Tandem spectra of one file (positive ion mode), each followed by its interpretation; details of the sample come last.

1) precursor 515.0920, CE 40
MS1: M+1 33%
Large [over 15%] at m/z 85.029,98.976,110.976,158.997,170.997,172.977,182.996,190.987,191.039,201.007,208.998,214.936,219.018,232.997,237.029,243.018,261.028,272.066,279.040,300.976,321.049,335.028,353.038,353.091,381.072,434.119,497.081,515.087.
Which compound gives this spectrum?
Reads as metal adduct ion. (p = 0.57). RT 1.6 min.

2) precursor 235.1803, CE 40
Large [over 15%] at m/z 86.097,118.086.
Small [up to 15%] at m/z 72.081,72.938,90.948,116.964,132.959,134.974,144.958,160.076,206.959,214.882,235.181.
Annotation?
Tentative composition C14H23N2O+. A better scan would help confirm this. Much of the strong signal is not assigned to this ion. The spectrum may be mixed. RT 1.6 min.

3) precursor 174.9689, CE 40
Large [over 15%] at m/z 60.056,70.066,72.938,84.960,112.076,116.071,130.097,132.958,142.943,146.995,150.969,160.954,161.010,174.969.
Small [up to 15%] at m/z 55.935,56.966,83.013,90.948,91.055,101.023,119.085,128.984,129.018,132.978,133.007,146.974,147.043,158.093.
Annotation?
Mass differences fit C2H2O to 132.958. Small ions: 83.013 C4H3O2+. No formula scored well. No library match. The spectrum may be mixed. RT 1.6 min.

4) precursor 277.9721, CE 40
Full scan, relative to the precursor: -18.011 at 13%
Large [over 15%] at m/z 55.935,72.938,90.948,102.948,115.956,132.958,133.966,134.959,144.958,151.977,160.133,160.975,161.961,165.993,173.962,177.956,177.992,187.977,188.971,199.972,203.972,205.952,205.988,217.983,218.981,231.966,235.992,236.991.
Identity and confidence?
Reads as inorganic or metal-containing ion. (p = 0.80). RT 1.6 min.

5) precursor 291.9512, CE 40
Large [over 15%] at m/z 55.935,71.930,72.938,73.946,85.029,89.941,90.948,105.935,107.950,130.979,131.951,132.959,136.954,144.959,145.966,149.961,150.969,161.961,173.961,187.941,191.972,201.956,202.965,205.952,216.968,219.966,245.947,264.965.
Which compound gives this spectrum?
Reads as inorganic or metal-containing ion. (p = 0.80). RT 1.7 min.

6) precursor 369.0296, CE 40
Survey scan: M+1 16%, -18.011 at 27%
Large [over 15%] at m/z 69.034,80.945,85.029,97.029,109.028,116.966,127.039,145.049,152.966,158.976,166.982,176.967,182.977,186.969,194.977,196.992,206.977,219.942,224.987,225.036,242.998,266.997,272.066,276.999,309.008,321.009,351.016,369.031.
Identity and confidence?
Mass differences fit C2H4O2 to 309.008, C6H10O5 to 206.977. Small ions: 127.039 C6H7O3+, 97.029 C5H5O2+, 85.029 C4H5O2+, 69.034 C4H5O+. No formula scored well. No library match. RT 1.6 min.

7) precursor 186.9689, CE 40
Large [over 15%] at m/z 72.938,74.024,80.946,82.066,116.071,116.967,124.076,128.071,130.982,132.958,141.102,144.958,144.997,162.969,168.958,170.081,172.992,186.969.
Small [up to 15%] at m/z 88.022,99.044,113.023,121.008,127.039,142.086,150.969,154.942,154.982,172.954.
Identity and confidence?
Mass differences fit C2H2O to 144.958. No formula scored well. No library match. The spectrum may be mixed. RT 1.6 min.

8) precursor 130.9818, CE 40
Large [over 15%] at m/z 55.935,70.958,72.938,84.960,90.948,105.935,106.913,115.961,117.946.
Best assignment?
Reads as inorganic or metal-containing ion. (p = 0.80) The spectrum may be mixed. RT 1.6 min.

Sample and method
Source: Triticum aestivum
Acquired on: Thermo Q Exactive HF-X Orbitrap
Material: grain
Extract: 80% methanol
Method: positive polarity, C18
Strain: Zhengmai 7698
Sample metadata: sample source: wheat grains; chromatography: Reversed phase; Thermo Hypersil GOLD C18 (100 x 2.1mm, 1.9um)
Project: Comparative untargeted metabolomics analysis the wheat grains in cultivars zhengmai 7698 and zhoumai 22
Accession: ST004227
